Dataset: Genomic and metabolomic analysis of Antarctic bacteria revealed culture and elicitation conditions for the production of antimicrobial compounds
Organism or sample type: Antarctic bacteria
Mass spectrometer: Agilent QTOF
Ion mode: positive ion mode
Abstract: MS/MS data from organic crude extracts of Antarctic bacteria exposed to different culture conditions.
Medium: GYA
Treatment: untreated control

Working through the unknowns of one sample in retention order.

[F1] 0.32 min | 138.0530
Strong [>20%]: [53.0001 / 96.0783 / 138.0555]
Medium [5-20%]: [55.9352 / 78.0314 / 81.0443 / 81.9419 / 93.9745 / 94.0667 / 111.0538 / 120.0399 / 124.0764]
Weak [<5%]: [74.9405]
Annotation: Ion formula C7H8NO2+; adduct and structure open. This scan alone may not settle the call.

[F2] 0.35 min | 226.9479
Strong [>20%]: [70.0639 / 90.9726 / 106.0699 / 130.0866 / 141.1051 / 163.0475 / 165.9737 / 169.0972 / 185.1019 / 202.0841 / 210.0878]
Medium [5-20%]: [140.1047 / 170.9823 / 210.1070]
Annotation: Reads as salt cluster ion (C3HO4F3Na3+). This scan alone may not settle the call. (p = 0.95)

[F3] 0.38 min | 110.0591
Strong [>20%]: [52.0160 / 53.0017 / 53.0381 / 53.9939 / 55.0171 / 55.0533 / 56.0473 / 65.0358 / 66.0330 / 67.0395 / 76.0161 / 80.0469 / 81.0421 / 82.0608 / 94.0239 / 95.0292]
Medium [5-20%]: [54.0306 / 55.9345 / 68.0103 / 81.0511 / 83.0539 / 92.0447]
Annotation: Ion formula C6H8NO+; adduct and structure open. This scan alone may not settle the call. Some main peaks are unassigned, so the spectrum may be mixed.

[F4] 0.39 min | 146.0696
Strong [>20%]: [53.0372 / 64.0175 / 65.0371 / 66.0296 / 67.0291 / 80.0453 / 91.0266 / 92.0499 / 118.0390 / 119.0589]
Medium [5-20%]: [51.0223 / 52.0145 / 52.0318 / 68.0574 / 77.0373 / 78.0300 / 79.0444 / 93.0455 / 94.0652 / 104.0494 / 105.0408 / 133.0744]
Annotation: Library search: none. Formula: undetermined. Neutral losses: HCN to 119.0589, C2H4 to 118.0390. Low-mass fragments fit 104.0494 C7H6N+, 94.0652 C6H8N+, 92.0499 C6H6N+, 67.0291 C3H3N2+.

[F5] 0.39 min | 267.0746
Strong [>20%]: [267.0750 [C10H16N2NaO3S+ precursor]]
Medium [5-20%]: [203.0769 [C9H12N2NaO2+ (loss of CH4OS)]]
Weak [<5%]: [110.0556 / 136.0576 / 204.0789 / 208.9961 / 221.9654]
Annotation: Ion formula probably C10H16N2NaO3S+. (p = 0.70).
Candidates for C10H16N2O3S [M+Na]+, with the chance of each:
Cyclo(L-Pro-OMet), C[S+]([O-])CCC1NC(=O)C2CCCN2C1=O, p=41%
other, p=59%

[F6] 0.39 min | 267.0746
Strong [>20%]: [56.9660 / 57.0696 [C4H9+] / 69.0688 [C5H9+] / 70.0628 / 85.0366 / 86.0927 / 93.0424 [C3H6N2Na+] / 97.0709 / 98.0595 [C5H8NO+] / 108.0785 [C5H11NNa+] / 112.9783 / 113.1057 [C6H13N2+] / 125.9970 [C3H5NNaOS+] / 126.0908 [C7H12NO+] / 133.0877 / 137.1069 [C8H13N2+] / 148.0742 / 165.0647 [C8H9N2O2+] / 166.1222 [C10H16NO+] / 183.1483 / 196.0687 / 233.0006]
Annotation: Ion formula probably C10H16N2NaO3S+. This scan alone may not settle the call. (p = 0.69).
Candidates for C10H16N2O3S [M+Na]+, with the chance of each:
Cyclo(L-Pro-OMet), C[S+]([O-])CCC1NC(=O)C2CCCN2C1=O, p=26%
other, p=74%

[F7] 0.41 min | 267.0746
Strong [>20%]: [203.0779 [C9H12N2NaO2+ (loss of CH4OS)] / 267.0770 [C10H16N2NaO3S+ precursor]]
Weak [<5%]: [108.9248 / 177.0587 / 204.0838 / 205.0930 [C9H14N2NaO2+ (loss of CH2OS)] / 211.1454 / 251.0793]
Annotation: Ion formula probably C10H16N2NaO3S+. This scan alone may not settle the call. (p = 0.69).
Candidates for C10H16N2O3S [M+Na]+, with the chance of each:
Cyclo(L-Pro-OMet), C[S+]([O-])CCC1NC(=O)C2CCCN2C1=O, p=26%
other, p=74%

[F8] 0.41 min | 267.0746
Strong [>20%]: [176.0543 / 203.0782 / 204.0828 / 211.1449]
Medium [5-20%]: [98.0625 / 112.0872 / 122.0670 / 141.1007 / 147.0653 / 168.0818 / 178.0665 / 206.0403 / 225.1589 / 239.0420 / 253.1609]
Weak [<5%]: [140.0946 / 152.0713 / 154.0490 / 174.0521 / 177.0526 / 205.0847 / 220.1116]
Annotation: Ion formula probably C10H16N2NaO3S+. This scan alone may not settle the call.

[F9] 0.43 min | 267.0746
Strong [>20%]: [203.0745 [C9H15O3S+ (loss of CHN2Na)] / 267.0766 [C10H16N2NaO3S+ precursor]]
Medium [5-20%]: [205.0910 / 250.9150 / 253.1587]
Weak [<5%]: [204.0914]
Annotation: Ion formula probably C10H16N2NaO3S+. This scan alone may not settle the call. (p = 0.69).
Candidates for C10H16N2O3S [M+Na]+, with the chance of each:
Cyclo(L-Pro-OMet), C[S+]([O-])CCC1NC(=O)C2CCCN2C1=O, p=26%
other, p=74%

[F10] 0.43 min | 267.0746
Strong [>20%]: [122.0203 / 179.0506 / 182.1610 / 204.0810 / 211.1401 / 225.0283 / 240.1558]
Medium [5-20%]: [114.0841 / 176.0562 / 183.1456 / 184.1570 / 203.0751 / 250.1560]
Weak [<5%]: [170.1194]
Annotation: Ion formula probably C10H16N2NaO3S+. This scan alone may not settle the call.

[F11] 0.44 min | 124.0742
Strong [>20%]: [53.0368 [C4H5+ (loss of C3H5NO)] / 70.0666 / 124.0756 [C7H10NO+ precursor]]
Medium [5-20%]: [55.0262 / 55.0534 [C4H7+ (loss of C3H3NO)] / 68.0161 / 69.0424 / 77.0359 / 79.0544 [C6H7+ (loss of CH3NO)] / 80.0484 [C5H6N+ (loss of C2H4O)] / 81.0575 / 82.0655 [C5H8N+ (loss of C2H2O)] / 84.0801 / 95.0598 / 96.0443 [C5H6NO+ (loss of C2H4)] / 109.0537 / 109.0740]
Weak [<5%]: [55.9333 / 56.0282 / 67.0515 / 69.9358 / 94.0656 [C6H8N+ (loss of CH2O)]]
Annotation: Ion formula probably C7H10NO+. (p = 0.73).
Candidates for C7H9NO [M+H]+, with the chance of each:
2-Amino-4-methylphenol, Cc1ccc(O)c(N)c1, p=10%
4-hydroxy-6-methylaniline, Cc1cc(O)ccc1N, p=3%
other, p=87%

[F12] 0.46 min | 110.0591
Strong [>20%]: [53.0384 [C4H5+ (loss of C2H3NO)] / 55.0526 [C4H7+ (loss of C2HNO)] / 65.0380 [C5H5+ (loss of CH3NO)] / 67.0416 / 80.0494 [C5H6N+ (loss of CH2O)] / 94.0299 [C5H4NO+ (loss of CH4)]]
Medium [5-20%]: [50.0151 / 54.0327 [C3H4N+ (loss of C3H4O)] / 54.0402 / 55.0168 [C3H3O+ (loss of C3H5N)] / 56.0487 [C3H6N+ (loss of C3H2O)] / 64.0164 [C4H2N+ (loss of C2H6O)] / 66.0337 [C4H4N+ (loss of C2H4O)] / 66.0426 / 67.0151 / 68.0490 [C4H6N+ (loss of C2H2O)] / 76.0193 / 82.0652 [C5H8N+ (loss of CO)] / 95.0349 / 96.0408]
Weak [<5%]: [55.9373 / 80.0231]
Annotation: Ion C6H8NO+, likely [M+H]+ of C6H7NO; structure open. This scan alone may not settle the call. (p = 0.93).
Candidates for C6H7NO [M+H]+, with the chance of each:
6-Methyl-3-hydroxypyridine, Cc1ccc(O)cn1, p=32%
other, p=68%

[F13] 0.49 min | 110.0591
Strong [>20%]: [54.0331 [C3H4N+ (loss of C3H4O)] / 110.0598 [C6H8NO+ precursor]]
Medium [5-20%]: [55.0153 / 71.9278 / 82.0647 [C5H8N+ (loss of CO)] / 83.0590 / 83.9510 / 92.9807 / 96.0032]
Weak [<5%]: [53.9622 / 55.9321 / 66.0307 / 70.0285 [C3H4NO+ (loss of C3H4)] / 70.0629 / 82.0291 [C4H4NO+ (loss of C2H4)] / 84.0407]
Annotation: Ion C6H8NO+, likely [M+H]+ of C6H7NO; structure open. (p = 0.73).
Candidates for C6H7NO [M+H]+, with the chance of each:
2-ethenoxy-1H-pyrrole, C=COc1ccc[nH]1, p=34%
3,6-dihydro-2H-furo[2,3-b]pyrrole, c1cc2c([nH]1)OCC2, p=6%
2-ethenyl-4-methyl-1,3-oxazole, C=Cc1nc(C)co1, p=5%
other, p=55%

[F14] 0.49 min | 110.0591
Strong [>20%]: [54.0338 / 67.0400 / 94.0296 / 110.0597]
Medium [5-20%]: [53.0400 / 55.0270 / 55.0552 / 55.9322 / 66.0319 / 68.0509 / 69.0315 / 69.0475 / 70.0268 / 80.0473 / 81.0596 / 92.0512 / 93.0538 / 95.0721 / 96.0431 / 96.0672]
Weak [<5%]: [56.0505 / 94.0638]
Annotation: Ion C6H8NO+, likely [M+H]+ of C6H7NO; structure open.

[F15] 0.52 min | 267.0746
Strong [>20%]: [176.0540 [C10H10NS+ (loss of H6NNaO3)] / 203.0784 [C9H12N2NaO2+ (loss of CH4OS)] / 204.0809 / 267.0752 [C10H16N2NaO3S+ precursor]]
Medium [5-20%]: [177.0579 / 178.0802 / 211.1410 / 223.0668]
Weak [<5%]: [60.0550 / 67.0532 / 98.0621 / 124.0377 / 153.0836 / 178.0479 / 179.0641 / 192.0099 / 194.1212 / 206.0629 / 250.0793 / 263.8724]
Annotation: Ion formula probably C10H16N2NaO3S+. This scan alone may not settle the call. (p = 0.69).
Candidates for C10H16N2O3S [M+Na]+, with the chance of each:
Cyclo(L-Pro-OMet), C[S+]([O-])CCC1NC(=O)C2CCCN2C1=O, p=26%
other, p=74%
